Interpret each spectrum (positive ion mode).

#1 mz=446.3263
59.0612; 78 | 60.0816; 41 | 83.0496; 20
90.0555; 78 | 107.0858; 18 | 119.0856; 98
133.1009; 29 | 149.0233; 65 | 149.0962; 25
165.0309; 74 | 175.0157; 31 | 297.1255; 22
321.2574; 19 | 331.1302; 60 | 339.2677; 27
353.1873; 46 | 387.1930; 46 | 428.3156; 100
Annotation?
The ion is C27H44NO4+. RT 141 s.

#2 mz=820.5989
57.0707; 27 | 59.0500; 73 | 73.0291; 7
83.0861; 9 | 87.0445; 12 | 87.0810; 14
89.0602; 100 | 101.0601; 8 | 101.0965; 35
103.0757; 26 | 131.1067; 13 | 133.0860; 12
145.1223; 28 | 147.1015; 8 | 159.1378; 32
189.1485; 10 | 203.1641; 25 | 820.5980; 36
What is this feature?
Ion formula probably C40H86NO15+. Estimated probability 0.58. RT 142 s.
Peak assignments: 820.5980 = C40H86NO15+ precursor | 203.1641 = C11H23O3+ | 189.1485 = C10H21O3+ | 159.1378 = C9H19O2+ | 147.1015 = C7H15O3+ | 145.1223 = C8H17O2+ | 133.0860 = C6H13O3+ | 131.1067 = C7H15O2+ | 103.0757 = C5H11O2+ | 101.0965 = C6H13O+ | 101.0601 = C5H9O2+ | 89.0602 = C4H9O2+ | 87.0810 = C5H11O+ | 87.0445 = C4H7O2+ | 83.0861 = C6H11+ | 73.0291 = C3H5O2+ | 59.0500 = C3H7O+ | 57.0707 = C4H9+

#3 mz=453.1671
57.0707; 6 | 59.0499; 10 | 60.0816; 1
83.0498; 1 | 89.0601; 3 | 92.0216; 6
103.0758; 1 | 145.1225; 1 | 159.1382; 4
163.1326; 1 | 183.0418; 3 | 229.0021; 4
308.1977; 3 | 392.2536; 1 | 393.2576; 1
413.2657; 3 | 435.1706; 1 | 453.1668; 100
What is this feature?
Small ions: 159.1382 C9H19O2+, 145.1225 C8H17O2+, 103.0758 C5H11O2+, 89.0601 C4H9O2+, 83.0498 C5H7O+. Possible markers: 89.0601 (polyethylene glycol unit). RT 142 s.

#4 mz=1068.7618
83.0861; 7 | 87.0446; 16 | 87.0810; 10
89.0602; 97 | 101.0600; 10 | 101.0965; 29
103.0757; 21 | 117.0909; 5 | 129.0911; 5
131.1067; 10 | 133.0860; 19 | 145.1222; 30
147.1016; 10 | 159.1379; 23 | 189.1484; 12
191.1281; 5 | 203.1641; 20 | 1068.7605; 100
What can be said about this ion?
Small ions: 147.1016 C7H15O3+, 133.0860 C6H13O3+, 131.1067 C7H15O2+, 129.0911 C7H13O2+, 103.0757 C5H11O2+, 101.0965 C6H13O+, 101.0600 C5H9O2+, 89.0602 C4H9O2+, 87.0810 C5H11O+, 87.0446 C4H7O2+, 83.0861 C6H11+. Possible markers: 133.0860 (polyethylene glycol unit), 89.0602 (polyethylene glycol unit). RT 142 s.

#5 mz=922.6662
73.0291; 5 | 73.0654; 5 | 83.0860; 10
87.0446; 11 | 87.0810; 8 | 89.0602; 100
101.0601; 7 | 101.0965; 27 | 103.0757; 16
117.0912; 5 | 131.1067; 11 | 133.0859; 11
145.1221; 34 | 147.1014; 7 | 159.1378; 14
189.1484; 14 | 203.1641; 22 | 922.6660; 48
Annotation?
Ion formula probably C45H96NO17+. Estimated probability 0.58. RT 142 s.
Peak assignments: 922.6660 = C45H96NO17+ precursor | 203.1641 = C11H23O3+ | 189.1484 = C10H21O3+ | 159.1378 = C9H19O2+ | 147.1014 = C7H15O3+ | 145.1221 = C8H17O2+ | 133.0859 = C6H13O3+ | 131.1067 = C7H15O2+ | 117.0912 = C6H13O2+ | 103.0757 = C5H11O2+ | 101.0965 = C6H13O+ | 101.0601 = C5H9O2+ | 89.0602 = C4H9O2+ | 87.0810 = C5H11O+ | 87.0446 = C4H7O2+ | 83.0860 = C6H11+ | 73.0654 = C4H9O+ | 73.0291 = C3H5O2+

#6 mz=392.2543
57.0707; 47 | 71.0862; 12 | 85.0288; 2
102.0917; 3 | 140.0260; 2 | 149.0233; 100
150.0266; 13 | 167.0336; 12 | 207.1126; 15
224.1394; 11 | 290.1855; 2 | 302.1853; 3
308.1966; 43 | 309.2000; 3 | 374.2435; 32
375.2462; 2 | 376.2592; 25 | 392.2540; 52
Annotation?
C21H34N3O4+; most likely C21H33N3O4 as [M+H]+. No structure assigned. Estimated probability 0.87. RT 143 s.
Peak assignments: 392.2540 = C21H34N3O4+ precursor | 224.1394 = C11H18N3O2+ | 207.1126 = C11H15N2O2+ | 167.0336 = C8H7O4+ | 149.0233 = C8H5O3+ | 71.0862 = C5H11+ | 57.0707 = C4H9+
Chance of each structure for C21H33N3O4 [M+H]+: CC(C)(C)C(=O)Nc1cc(NC(=O)C(C)(C)C)c(O)c(NC(=O)C(C)(C)C)c1 (in silico): 0.19 | not listed: 0.81

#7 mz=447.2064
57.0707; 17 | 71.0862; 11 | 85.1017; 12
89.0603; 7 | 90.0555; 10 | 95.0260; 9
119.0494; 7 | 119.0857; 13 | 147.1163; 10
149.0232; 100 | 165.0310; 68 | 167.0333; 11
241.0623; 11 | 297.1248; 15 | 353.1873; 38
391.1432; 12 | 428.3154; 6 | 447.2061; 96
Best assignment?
Small ions: 119.0857 C9H11+, 90.0555 C3H8NO2+, 89.0603 C4H9O2+, 85.1017 C6H13+, 71.0862 C5H11+. RT 143 s.

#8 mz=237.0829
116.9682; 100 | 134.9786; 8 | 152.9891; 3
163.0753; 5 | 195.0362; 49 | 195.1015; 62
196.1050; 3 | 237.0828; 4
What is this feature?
Reads as calcium adduct ion (CaC8H21O3S+). Estimated probability 0.73. RT 144 s.

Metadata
Sample origin: Homo sapiens
MS platform: Q-Exactive MS
Study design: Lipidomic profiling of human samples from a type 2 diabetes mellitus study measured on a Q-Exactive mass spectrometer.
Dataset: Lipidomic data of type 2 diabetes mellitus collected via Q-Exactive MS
